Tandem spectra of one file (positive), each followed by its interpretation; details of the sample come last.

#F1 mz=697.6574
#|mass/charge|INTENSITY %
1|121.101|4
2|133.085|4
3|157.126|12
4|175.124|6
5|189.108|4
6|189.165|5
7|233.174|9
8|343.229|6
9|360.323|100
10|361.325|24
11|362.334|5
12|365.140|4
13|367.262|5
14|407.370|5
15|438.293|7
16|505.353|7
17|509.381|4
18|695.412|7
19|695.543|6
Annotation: Tentative composition C44H86N2NaO2+. This ion alone may not settle the call. (p = 0.87). It comes off at 9.9 min.
Assigned peaks: m/z 121.101 C9H13+; m/z 360.323 C22H43NNaO+

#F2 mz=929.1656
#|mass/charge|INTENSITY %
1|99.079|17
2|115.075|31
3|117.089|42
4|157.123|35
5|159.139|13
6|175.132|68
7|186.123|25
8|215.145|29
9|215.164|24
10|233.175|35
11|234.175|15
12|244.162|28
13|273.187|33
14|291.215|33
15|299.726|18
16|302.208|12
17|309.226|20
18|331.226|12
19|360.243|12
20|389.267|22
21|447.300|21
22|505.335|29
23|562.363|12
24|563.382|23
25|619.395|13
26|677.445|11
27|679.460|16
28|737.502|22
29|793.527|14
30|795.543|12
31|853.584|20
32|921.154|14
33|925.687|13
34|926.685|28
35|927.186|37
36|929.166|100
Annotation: Fragments with one fitting formula: 157.123 C9H17O2+, 115.075 C6H11O2+. No formula scored well. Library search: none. It comes off at 11.3 min.

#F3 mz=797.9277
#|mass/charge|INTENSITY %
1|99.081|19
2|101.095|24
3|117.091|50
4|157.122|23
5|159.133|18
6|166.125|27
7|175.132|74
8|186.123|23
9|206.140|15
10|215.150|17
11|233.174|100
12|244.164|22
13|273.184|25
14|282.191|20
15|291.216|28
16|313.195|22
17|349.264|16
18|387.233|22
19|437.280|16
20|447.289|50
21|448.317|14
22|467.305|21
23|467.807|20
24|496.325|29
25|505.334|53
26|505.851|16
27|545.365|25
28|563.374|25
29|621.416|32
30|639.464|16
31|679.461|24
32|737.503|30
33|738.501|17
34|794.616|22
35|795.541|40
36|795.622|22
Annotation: Fragments with one fitting formula: 117.091 C6H13O2+. No formula scored well. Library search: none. It comes off at 12.6 min.

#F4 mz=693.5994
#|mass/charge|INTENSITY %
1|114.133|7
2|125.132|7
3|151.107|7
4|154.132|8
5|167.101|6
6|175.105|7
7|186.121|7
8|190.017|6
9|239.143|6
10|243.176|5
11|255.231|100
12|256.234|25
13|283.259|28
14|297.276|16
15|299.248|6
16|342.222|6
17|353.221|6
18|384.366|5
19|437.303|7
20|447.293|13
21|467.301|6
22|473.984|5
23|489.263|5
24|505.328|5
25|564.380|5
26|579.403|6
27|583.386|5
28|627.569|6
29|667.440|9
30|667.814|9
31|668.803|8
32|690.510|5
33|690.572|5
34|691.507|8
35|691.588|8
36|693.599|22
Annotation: Fragments with one fitting formula: 151.107 C5H15N2O3+, 125.132 C9H17+. No formula scored well. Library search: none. It comes off at 12.8 min.

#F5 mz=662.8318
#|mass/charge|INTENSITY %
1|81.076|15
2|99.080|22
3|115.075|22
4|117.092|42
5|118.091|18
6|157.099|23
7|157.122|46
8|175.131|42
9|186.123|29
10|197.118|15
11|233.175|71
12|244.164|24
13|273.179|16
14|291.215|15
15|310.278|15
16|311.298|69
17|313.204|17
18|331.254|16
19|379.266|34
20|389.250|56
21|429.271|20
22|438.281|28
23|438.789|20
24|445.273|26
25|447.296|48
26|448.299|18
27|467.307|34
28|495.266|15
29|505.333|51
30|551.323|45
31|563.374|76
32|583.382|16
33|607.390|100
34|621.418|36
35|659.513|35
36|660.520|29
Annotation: Fragments with one fitting formula: 157.122 C9H17O2+, 115.075 C6H11O2+. No formula scored well. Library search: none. It comes off at 12.8 min.

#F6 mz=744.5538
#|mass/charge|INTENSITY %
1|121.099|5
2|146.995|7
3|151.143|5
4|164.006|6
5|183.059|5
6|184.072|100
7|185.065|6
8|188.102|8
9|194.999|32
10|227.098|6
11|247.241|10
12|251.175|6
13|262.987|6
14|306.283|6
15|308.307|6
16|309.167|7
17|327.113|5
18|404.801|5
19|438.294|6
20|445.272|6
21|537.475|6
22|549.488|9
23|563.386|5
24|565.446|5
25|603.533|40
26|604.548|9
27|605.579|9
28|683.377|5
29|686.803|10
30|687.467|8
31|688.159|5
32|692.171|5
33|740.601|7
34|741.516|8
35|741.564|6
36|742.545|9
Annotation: Tentative composition C41H79NO8P+. Likely class: Glycerophospholipids. (p = 0.74). It comes off at 13.2 min.
Assigned peaks: m/z 184.072 C5H15NO4P+; m/z 247.241 C18H31+; m/z 309.167 C17H25O5+; m/z 327.113 C19H20O3P+; m/z 445.272 C23H42O6P+; m/z 549.488 C35H65O4+; m/z 603.533 C39H71O4+

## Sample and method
Source: Homo sapiens
MS platform: maXis
Study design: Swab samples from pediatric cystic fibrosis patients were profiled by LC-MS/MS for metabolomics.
Method: maXis LC-MS/MS
Clinical group: pediatric cystic fibrosis
Study: Pediatric CF samples
Accession: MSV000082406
